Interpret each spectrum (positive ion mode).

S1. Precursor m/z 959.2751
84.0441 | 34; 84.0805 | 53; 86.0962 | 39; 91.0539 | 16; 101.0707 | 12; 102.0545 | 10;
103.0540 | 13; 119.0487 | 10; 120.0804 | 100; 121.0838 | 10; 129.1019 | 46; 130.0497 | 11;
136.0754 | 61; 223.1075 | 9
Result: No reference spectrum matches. No confident formula. Fragments with one fitting formula: 136.0754 C8H10NO+, 130.0497 C5H8NO3+, 129.1019 C6H13N2O+, 120.0804 C8H10N+, 103.0540 C8H7+, 102.0545 C4H8NO2+, 101.0707 C4H9N2O+, 91.0539 C7H7+, 86.0962 C5H12N+, 84.0805 C5H10N+, 84.0441 C4H6NO+. Often a marker: 136.0754 (tyrosine immonium), 120.0804 (phenylalanine immonium), 91.0539 (benzyl or tropylium); isomers are possible. It comes off at 8.3 min. Collision energy 35.

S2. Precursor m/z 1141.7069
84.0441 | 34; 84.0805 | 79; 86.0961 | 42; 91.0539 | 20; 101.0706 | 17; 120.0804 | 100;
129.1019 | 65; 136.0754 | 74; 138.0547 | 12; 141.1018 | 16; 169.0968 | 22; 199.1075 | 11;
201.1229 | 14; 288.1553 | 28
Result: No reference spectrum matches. No confident formula. Fragments with one fitting formula: 169.0968 C8H13N2O2+, 141.1018 C7H13N2O+, 138.0547 C7H8NO2+, 136.0754 C8H10NO+, 129.1019 C6H13N2O+, 120.0804 C8H10N+, 101.0706 C4H9N2O+, 91.0539 C7H7+, 86.0961 C5H12N+, 84.0805 C5H10N+, 84.0441 C4H6NO+. Often a marker: 136.0754 (tyrosine immonium), 120.0804 (phenylalanine immonium), 91.0539 (benzyl or tropylium); isomers are possible. It comes off at 8.3 min. Collision energy 35.

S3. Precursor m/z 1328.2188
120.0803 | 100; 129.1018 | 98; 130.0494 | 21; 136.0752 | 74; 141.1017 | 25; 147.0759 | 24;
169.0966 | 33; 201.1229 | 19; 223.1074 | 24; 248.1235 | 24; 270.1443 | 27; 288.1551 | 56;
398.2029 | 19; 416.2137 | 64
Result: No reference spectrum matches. No confident formula. Fragments with one fitting formula: 169.0966 C8H13N2O2+, 147.0759 C5H11N2O3+, 141.1017 C7H13N2O+, 136.0752 C8H10NO+, 130.0494 C5H8NO3+, 129.1018 C6H13N2O+, 120.0803 C8H10N+. Often a marker: 136.0752 (tyrosine immonium), 120.0803 (phenylalanine immonium); isomers are possible. The spectrum may be mixed. It comes off at 8.3 min. Collision energy 35.

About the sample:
Source: Homo sapiens
Mass spectrometer: Thermo Orbitrap Fusion Lumos Tribrid
Study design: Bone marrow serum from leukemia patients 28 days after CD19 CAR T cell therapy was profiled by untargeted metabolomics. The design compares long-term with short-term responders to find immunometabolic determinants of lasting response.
Sample: method: reversed-phase positive; treatment: CD19 CAR T cell therapy; time: day 28 after CAR T infusion; material: bone marrow serum; clinical group: leukemia, long-term responder to CD19 CAR T therapy
Study: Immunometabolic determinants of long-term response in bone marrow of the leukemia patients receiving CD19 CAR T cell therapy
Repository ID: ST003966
